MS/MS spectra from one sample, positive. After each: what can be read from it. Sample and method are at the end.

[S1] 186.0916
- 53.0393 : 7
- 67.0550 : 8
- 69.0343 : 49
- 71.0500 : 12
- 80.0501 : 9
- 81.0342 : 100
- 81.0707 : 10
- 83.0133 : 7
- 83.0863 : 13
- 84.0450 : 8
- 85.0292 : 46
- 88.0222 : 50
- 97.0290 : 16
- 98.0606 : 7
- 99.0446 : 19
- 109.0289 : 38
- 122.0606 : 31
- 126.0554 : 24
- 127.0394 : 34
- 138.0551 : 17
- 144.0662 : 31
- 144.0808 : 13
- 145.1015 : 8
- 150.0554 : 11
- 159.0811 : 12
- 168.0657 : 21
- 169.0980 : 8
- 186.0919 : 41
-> Best ion formula, uncertain: C12H12NO+. It comes off at 669 s.

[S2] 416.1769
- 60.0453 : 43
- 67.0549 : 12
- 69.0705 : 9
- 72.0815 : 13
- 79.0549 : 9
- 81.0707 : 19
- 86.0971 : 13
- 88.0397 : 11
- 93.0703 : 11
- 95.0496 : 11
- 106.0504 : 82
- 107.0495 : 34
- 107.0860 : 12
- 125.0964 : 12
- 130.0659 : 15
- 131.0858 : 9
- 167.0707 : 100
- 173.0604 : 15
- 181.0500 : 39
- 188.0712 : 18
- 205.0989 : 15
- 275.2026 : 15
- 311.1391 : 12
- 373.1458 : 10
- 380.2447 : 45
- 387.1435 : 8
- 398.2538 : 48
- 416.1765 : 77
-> Fragments with one fitting formula: 131.0858 C10H11+, 130.0659 C9H8N+, 125.0964 C8H13O+, 107.0860 C8H11+, 107.0495 C7H7O+, 106.0504 C3H8NO3+, 95.0496 C6H7O+, 93.0703 C7H9+, 88.0397 C3H6NO2+, 86.0971 C5H12N+, 79.0549 C6H7+, 72.0815 C4H10N+, 69.0705 C5H9+, 67.0549 C5H7+. It comes off at 669 s.

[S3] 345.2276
- 69.0343 : 36 (C4H5O+)
- 69.0707 : 14 (C5H9+)
- 79.0549 : 12 (C6H7+)
- 81.0342 : 51 (C5H5O+)
- 81.0706 : 21 (C6H9+)
- 84.0451 : 18
- 85.0291 : 34 (C4H5O2+)
- 93.0707 : 15 (C7H9+)
- 95.0861 : 14 (C7H11+)
- 97.0292 : 23 (C5H5O2+)
- 99.0445 : 13 (C5H7O2+)
- 99.0811 : 28 (C6H11O+)
- 107.0497 : 79 (C7H7O+)
- 107.0864 : 13 (C8H11+)
- 109.0289 : 69 (C6H5O2+)
- 109.0652 : 13 (C7H9O+)
- 125.0964 : 12 (C8H13O+)
- 127.0395 : 60 (C6H7O3+)
- 130.0500 : 18
- 137.0599 : 17 (C8H9O2+)
- 145.0502 : 17 (C6H9O4+)
- 187.0605 : 100 (C8H11O5+)
- 205.0712 : 65 (C8H13O6+)
- 291.1960 : 84 (C18H27O3+)
- 292.1992 : 17
- 309.2090 : 17
- 327.0975 : 34
- 328.1001 : 14
-> [M+H]+ of C18H32O6; a weak lead is delta14-9-PhytoF, CCC(O)C=CC(O)C1CC(O)C(CCCCCCCC(=O)O)O1 or something close to it. (p = 0.51). It comes off at 669 s.
Candidates for C18H32O6 [M+H]+, with the chance of each: delta14-9-PhytoF, CCC(O)C=CC(O)C1CC(O)C(CCCCCCCC(=O)O)O1 0.04; delta14-10-PhytoF, CCC(O)C=CC1OC(C(O)CCCCCCCC(=O)O)CC1O 0.03; not listed 0.93

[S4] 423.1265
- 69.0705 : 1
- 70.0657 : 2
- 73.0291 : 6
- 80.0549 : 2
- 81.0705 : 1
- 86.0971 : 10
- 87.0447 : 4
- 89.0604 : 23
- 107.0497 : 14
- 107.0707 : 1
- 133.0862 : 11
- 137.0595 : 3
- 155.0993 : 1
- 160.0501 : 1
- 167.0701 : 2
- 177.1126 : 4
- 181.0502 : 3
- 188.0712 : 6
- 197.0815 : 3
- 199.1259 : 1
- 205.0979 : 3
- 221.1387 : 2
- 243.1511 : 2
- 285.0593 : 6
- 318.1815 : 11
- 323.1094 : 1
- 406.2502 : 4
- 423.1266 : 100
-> Fragments with one fitting formula: 133.0862 C6H13O3+, 107.0707 C4H11O3+, 107.0497 C7H7O+, 89.0604 C4H9O2+, 87.0447 C4H7O2+, 86.0971 C5H12N+, 73.0291 C3H5O2+, 70.0657 C4H8N+. It comes off at 669 s.

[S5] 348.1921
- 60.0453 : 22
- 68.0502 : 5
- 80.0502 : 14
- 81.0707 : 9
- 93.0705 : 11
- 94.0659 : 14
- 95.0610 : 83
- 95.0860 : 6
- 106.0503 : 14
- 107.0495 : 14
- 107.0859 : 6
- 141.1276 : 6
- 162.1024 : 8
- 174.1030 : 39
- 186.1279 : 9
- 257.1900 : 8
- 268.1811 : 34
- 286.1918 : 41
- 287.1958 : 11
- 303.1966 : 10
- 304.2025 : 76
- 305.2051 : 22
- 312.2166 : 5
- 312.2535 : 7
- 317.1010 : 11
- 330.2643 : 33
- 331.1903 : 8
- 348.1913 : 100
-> Neutral losses: CO2 to 304.2025. Formula candidates: C18H26N3O4+ (score 0.53, explains 63%). Top candidate: [M+H]+ of C18H25N3O4. Under C18H26N3O4+: peaks explained: 304.2025 C17H26N3O2+, 286.1918 C17H24N3O+, 268.1811 C17H22N3+, 186.1279 C13H16N+, 174.1030 C10H12N3+, 162.1024 C9H12N3+, 141.1276 C9H17O+, 107.0859 C8H11+, 107.0495 C7H7O+, 106.0503 C3H8NO3+, 95.0860 C7H11+, 95.0610 C5H7N2+, 94.0659 C6H8N+, 93.0705 C7H9+, 81.0707 C6H9+, 80.0502 C5H6N+, 68.0502 C4H6N+, 60.0453 C2H6NO+. It comes off at 670 s.

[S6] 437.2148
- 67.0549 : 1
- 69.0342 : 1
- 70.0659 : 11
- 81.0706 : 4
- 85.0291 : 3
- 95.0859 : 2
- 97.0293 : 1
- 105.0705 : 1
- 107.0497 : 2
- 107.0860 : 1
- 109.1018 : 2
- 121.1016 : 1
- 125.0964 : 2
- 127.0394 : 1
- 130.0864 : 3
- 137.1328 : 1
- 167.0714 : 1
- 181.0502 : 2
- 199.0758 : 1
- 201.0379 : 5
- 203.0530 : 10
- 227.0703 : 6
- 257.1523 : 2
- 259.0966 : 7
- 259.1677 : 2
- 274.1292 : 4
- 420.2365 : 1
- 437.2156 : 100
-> Neutral losses: C6H12O6 to 257.1523. Fragments with one fitting formula: 167.0714 C9H11O3+, 137.1328 C10H17+, 130.0864 C6H12NO2+, 127.0394 C6H7O3+, 125.0964 C8H13O+, 121.1016 C9H13+, 109.1018 C8H13+, 107.0860 C8H11+, 107.0497 C7H7O+, 105.0705 C8H9+, 97.0293 C5H5O2+, 95.0859 C7H11+, 85.0291 C4H5O2+, 81.0706 C6H9+, 70.0659 C4H8N+, 69.0342 C4H5O+, 67.0549 C5H7+. It comes off at 670 s.

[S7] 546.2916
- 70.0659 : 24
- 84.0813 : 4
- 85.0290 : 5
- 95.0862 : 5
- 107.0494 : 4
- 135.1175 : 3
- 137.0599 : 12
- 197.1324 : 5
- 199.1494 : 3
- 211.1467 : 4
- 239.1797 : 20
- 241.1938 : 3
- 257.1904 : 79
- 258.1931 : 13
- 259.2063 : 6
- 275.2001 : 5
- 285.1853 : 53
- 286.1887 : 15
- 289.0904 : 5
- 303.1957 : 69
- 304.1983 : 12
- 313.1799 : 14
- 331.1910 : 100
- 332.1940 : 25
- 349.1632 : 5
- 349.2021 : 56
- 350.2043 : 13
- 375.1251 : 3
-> Ion formula C26H44NO11+; adduct and structure open. It comes off at 670 s.

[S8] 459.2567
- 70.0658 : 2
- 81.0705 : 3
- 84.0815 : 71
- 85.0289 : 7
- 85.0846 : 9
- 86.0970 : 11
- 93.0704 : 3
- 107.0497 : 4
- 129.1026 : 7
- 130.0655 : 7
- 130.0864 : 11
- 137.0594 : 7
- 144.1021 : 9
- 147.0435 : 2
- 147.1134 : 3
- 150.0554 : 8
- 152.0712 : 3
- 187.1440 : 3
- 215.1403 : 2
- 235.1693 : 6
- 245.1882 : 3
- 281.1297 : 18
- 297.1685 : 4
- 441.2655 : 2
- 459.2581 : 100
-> Fragments with one fitting formula: 144.1021 C7H14NO2+, 130.0864 C6H12NO2+, 130.0655 C9H8N+, 129.1026 C6H13N2O+, 107.0497 C7H7O+, 86.0970 C5H12N+, 85.0289 C4H5O2+, 84.0815 C5H10N+. Formula candidates: C19H35N6O7+ (score 0.21, explains 87%). It comes off at 670 s.

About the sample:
Organism or sample type: Cyrtopodium glutiniferum
MS platform: Q Exactive Plus
Preparation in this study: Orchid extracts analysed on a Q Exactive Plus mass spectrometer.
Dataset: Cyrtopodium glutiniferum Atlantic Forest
